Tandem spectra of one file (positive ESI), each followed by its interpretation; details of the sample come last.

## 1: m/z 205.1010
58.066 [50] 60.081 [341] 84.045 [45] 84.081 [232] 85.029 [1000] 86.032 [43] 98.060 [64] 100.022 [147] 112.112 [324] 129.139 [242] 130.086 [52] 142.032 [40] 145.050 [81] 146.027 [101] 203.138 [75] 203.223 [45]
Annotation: Neutral losses: C3H9N to 146.027. Small ions: 129.139 C7H17N2+, 112.112 C7H14N+, 98.060 C5H8NO+, 85.029 C4H5O2+, 84.081 C5H10N+, 60.081 C3H10N+, 58.066 C3H8N+. Ranked ion formulas (unconfirmed): C8H17N2O2S+ (80% of fragment height). Observed at 23 s.

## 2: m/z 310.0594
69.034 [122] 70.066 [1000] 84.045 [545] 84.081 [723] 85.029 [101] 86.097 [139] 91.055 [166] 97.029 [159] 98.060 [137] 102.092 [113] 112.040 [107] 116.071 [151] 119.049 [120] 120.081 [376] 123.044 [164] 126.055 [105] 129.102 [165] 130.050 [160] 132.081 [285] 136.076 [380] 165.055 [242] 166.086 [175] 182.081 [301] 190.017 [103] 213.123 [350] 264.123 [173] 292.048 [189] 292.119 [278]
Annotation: Neutral losses: H2O to 292.048. Ranked ion formulas (unconfirmed): C10H16NO8S+ (82% of fragment height). Assuming C10H16NO8S+: fragment formulas: 292.048 C10H14NO7S+, 190.017 C6H8NO4S+, 182.081 C9H12NO3+, 166.086 C9H12NO2+, 165.055 C9H9O3+, 136.076 C8H10NO+, 132.081 C9H10N+, 130.050 C5H8NO3+, 126.055 C6H8NO2+, 123.044 C7H7O2+, 120.081 C8H10N+, 119.049 C8H7O+, 116.071 C5H10NO2+, 112.040 C5H6NO2+, 102.092 C5H12NO+, 98.060 C5H8NO+, 97.029 C5H5O2+, 91.055 C7H7+, 86.097 C5H12N+, 85.029 C4H5O2+, 84.081 C5H10N+, 84.045 C4H6NO+, 70.066 C4H8N+, 69.034 C4H5O+. Observed at 31 s.

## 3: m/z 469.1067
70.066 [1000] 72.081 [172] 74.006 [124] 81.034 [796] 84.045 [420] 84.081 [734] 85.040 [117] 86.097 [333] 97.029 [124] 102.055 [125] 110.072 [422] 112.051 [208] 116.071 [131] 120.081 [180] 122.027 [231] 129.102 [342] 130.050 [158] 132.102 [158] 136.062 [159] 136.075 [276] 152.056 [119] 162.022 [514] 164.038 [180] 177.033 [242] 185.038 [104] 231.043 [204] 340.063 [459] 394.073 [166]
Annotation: Neutral losses: C5H7NO3 to 340.063. Small ions: 130.050 C5H8NO3+, 120.081 C8H10N+, 116.071 C5H10NO2+, 110.072 C5H8N3+, 102.055 C4H8NO2+, 97.029 C5H5O2+, 86.097 C5H12N+, 85.040 C3H5N2O+, 84.081 C5H10N+, 84.045 C4H6NO+, 81.034 C5H5O+, 72.081 C4H10N+, 70.066 C4H8N+. Observed at 31 s.

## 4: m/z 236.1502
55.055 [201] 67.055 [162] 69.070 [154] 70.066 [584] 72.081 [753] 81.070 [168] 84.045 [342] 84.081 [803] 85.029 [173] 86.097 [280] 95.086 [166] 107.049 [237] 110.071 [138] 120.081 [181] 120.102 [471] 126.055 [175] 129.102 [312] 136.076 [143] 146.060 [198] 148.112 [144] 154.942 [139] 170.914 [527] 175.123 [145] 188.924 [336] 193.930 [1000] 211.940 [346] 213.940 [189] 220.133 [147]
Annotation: Small ions: 120.102 C5H14NO2+, 110.071 C5H8N3+, 86.097 C5H12N+, 84.081 C5H10N+, 72.081 C4H10N+, 70.066 C4H8N+, 69.070 C5H9+, 55.055 C4H7+. Observed at 38 s.

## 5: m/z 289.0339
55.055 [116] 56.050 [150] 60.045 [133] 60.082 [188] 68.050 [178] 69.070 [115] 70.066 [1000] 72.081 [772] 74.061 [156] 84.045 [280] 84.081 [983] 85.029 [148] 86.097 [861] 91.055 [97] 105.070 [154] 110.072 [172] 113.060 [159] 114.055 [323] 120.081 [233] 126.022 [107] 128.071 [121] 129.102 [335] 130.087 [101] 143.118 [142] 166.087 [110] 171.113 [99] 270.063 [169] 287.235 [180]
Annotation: Small ions: 114.055 C5H8NO2+, 110.072 C5H8N3+, 105.070 C8H9+, 91.055 C7H7+, 86.097 C5H12N+, 85.029 C4H5O2+, 84.081 C5H10N+, 84.045 C4H6NO+, 74.061 C3H8NO+, 72.081 C4H10N+, 70.066 C4H8N+, 69.070 C5H9+, 68.050 C4H6N+, 60.082 C3H10N+, 60.045 C2H6NO+, 56.050 C3H6N+, 55.055 C4H7+. Observed at 44 s.

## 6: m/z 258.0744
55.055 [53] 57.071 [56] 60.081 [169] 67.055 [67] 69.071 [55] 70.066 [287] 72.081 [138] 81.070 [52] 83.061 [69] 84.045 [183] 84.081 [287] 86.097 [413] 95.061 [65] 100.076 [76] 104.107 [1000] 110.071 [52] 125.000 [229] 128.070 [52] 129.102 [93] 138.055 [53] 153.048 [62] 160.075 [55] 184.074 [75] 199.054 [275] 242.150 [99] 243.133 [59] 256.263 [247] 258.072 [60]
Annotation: Ion formula probably C12H13NNaO4+. Another ion of the same compound would help confirm this. Observed at 53 s.

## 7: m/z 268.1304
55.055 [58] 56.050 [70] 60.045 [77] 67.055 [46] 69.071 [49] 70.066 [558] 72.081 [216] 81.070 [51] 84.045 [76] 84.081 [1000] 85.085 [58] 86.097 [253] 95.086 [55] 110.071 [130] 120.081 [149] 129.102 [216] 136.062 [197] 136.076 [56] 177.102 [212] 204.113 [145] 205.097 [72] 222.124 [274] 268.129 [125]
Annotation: Small ions: 120.081 C8H10N+, 110.071 C5H8N3+, 95.086 C7H11+, 86.097 C5H12N+, 84.081 C5H10N+, 84.045 C4H6NO+, 81.070 C6H9+, 72.081 C4H10N+, 70.066 C4H8N+, 60.045 C2H6NO+, 56.050 C3H6N+, 55.055 C4H7+. Ranked ion formulas (unconfirmed): C12H18N3O4+ (91% of fragment height). Observed at 124 s.

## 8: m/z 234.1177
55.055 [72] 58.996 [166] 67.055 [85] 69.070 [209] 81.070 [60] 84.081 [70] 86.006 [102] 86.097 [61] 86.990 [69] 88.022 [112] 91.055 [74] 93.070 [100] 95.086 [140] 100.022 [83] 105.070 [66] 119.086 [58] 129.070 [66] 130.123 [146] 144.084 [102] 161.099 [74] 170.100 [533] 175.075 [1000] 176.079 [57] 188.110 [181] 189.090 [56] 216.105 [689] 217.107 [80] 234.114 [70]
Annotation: Small ions: 95.086 C7H11+, 86.097 C5H12N+, 84.081 C5H10N+, 81.070 C6H9+, 69.070 C5H9+, 67.055 C5H7+, 55.055 C4H7+. Observed at 142 s.

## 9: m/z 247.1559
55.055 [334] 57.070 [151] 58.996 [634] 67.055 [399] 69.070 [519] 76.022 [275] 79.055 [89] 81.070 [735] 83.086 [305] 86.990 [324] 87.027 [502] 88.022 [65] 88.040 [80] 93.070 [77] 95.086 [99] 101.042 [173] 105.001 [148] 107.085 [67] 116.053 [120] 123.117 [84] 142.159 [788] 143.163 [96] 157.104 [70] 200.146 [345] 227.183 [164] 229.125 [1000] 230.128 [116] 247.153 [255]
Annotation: C12H24NO2S+; most likely C12H23NO2S as [M+H]+. No structure assigned. What was isolated is the M+1 isotope of that ion. Estimated probability 0.73. Observed at 158 s.

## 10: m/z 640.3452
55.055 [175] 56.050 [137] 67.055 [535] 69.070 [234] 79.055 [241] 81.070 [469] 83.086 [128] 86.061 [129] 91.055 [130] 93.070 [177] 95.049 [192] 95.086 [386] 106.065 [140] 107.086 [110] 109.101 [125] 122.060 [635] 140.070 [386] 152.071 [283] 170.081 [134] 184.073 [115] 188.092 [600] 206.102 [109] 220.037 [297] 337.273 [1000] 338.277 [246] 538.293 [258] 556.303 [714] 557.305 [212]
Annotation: C29H55NO12P+; most likely C29H54NO12P as [M+H]+. No structure assigned. Estimated probability 0.89. Observed at 172 s.
Peaks: m/z 55.055 C4H7+; m/z 56.050 C3H6N+; m/z 67.055 C5H7+; m/z 69.070 C5H9+; m/z 79.055 C6H7+; m/z 81.070 C6H9+; m/z 83.086 C6H11+; m/z 86.061 C4H8NO+; m/z 91.055 C7H7+; m/z 93.070 C7H9+; m/z 95.049 C6H7O+; m/z 95.086 C7H11+; m/z 106.065 C7H8N+; m/z 107.086 C8H11+; m/z 109.101 C8H13+; m/z 122.060 C7H8NO+; m/z 140.070 C7H10NO2+; m/z 152.071 C8H10NO2+; m/z 170.081 C8H12NO3+; m/z 184.073 C5H15NO4P+; m/z 188.092 C8H14NO4+; m/z 206.102 C8H16NO5+; m/z 220.037 C7H11NO5P+; m/z 337.273 C21H37O3+; m/z 538.293 C28H45NO7P+
Ranked candidates for C29H54NO12P [M+H]+: CCCCCC=CCC=CCCCCCCCC(=O)OCC(O)COP(=O)(O)OCCNCC1(O)OCC(O)C(O)C1O 0.39; CCCCCC=CCC=CCCCCCCCC(=O)OC(CO)COP(=O)(O)OCCNCC1(O)OCC(O)C(O)C1O 0.27; Hexosyl LPE 18:2, CCCCCC=CCC=CCCCCCCCC(=O)OC(CO)COP(=O)(O)OCCNC1OC(CO)C(O)C(O)C1O 0.06; none of these 0.28

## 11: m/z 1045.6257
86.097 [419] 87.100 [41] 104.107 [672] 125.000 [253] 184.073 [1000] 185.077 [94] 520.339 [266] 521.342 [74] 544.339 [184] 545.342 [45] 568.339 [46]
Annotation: Small ions: 104.107 C5H14NO+, 86.097 C5H12N+. Observed at 175 s.

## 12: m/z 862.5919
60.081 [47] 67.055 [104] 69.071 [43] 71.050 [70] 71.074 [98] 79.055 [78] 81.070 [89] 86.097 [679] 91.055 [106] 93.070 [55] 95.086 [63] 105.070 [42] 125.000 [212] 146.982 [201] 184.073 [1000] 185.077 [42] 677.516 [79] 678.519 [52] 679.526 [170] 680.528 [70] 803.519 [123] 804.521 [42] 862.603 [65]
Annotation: Ion formula probably C47H86NNaO9P+. Another ion of the same compound would help confirm this. Estimated probability 0.85. Observed at 213 s.
Peaks: m/z 60.081 C3H10N+; m/z 67.055 C5H7+; m/z 69.071 C5H9+; m/z 71.050 C4H7O+; m/z 79.055 C6H7+; m/z 81.070 C6H9+; m/z 86.097 C5H12N+; m/z 91.055 C7H7+; m/z 93.070 C7H9+; m/z 95.086 C7H11+; m/z 105.070 C8H9+; m/z 146.982 C2H5NaO4P+; m/z 678.519 C38H74NNaO5P+; m/z 803.519 C44H77NaO9P+ (loss of C3H9N); m/z 862.603 C47H86NNaO9P+ precursor

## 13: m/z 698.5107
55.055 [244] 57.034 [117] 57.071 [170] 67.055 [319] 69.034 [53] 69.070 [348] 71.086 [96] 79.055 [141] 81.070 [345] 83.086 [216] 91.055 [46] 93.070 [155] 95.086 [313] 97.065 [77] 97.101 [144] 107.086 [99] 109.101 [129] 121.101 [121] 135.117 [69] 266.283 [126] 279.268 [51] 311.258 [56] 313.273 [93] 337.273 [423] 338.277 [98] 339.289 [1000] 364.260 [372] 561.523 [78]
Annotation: Small ions: 135.117 C10H15+, 121.101 C9H13+, 109.101 C8H13+, 107.086 C8H11+, 97.101 C7H13+, 97.065 C6H9O+, 95.086 C7H11+, 93.070 C7H9+, 83.086 C6H11+, 81.070 C6H9+, 79.055 C6H7+, 71.086 C5H11+, 69.070 C5H9+, 69.034 C4H5O+, 67.055 C5H7+, 57.071 C4H9+, 57.034 C3H5O+, 55.055 C4H7+. Observed at 334 s.

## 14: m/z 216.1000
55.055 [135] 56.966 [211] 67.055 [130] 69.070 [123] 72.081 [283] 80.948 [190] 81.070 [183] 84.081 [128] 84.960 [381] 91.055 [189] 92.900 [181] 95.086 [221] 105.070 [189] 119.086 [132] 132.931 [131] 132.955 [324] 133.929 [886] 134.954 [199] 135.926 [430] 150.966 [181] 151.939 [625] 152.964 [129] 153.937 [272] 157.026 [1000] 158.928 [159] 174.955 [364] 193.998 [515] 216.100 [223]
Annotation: Neutral losses: C3H9N to 157.026. Small ions: 119.086 C9H11+, 105.070 C8H9+, 95.086 C7H11+, 91.055 C7H7+, 84.081 C5H10N+, 81.070 C6H9+, 72.081 C4H10N+, 69.070 C5H9+, 67.055 C5H7+, 55.055 C4H7+. Observed at 355 s.

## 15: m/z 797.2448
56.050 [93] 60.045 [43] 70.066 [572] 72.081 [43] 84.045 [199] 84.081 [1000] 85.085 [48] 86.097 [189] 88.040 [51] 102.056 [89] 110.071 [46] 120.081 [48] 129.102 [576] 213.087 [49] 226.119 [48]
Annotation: Small ions: 102.056 C4H8NO2+, 88.040 C3H6NO2+, 86.097 C5H12N+, 84.081 C5H10N+, 84.045 C4H6NO+, 70.066 C4H8N+, 56.050 C3H6N+. Observed at 374 s.

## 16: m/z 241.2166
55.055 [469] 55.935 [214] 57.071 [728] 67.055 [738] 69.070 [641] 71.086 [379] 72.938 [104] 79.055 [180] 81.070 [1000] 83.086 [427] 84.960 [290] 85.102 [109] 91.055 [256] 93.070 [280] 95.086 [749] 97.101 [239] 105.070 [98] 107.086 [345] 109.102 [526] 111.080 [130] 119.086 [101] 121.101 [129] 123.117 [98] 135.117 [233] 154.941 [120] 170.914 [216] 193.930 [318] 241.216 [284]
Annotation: A weak lead: FA 15:1, C15H28O2, [M+H]+. Estimated probability 0.56. Observed at 450 s.
Peaks: m/z 55.055 C4H7+; m/z 57.071 C4H9+; m/z 67.055 C5H7+; m/z 69.070 C5H9+; m/z 71.086 C5H11+; m/z 79.055 C6H7+; m/z 81.070 C6H9+; m/z 83.086 C6H11+; m/z 85.102 C6H13+; m/z 91.055 C7H7+; m/z 93.070 C7H9+; m/z 95.086 C7H11+; m/z 97.101 C7H13+; m/z 105.070 C8H9+; m/z 107.086 C8H11+; m/z 109.102 C8H13+; m/z 111.080 C7H11O+; m/z 119.086 C9H11+; m/z 121.101 C9H13+; m/z 123.117 C9H15+; m/z 241.216 C15H29O2+ precursor

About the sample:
Source: Mus musculus
MS platform: Q Exactive Plus
Preparation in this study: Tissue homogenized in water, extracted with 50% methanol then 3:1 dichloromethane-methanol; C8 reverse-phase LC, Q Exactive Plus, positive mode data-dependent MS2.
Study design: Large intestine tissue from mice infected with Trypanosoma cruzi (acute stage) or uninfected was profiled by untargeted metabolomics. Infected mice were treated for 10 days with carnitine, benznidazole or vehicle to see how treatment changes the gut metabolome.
Intestine segment position: A
Treatment: benznidazole
Time: 10 days of treatment
Material: large intestine tissue
Health: acute Chagas disease (T. cruzi infected)
Dataset: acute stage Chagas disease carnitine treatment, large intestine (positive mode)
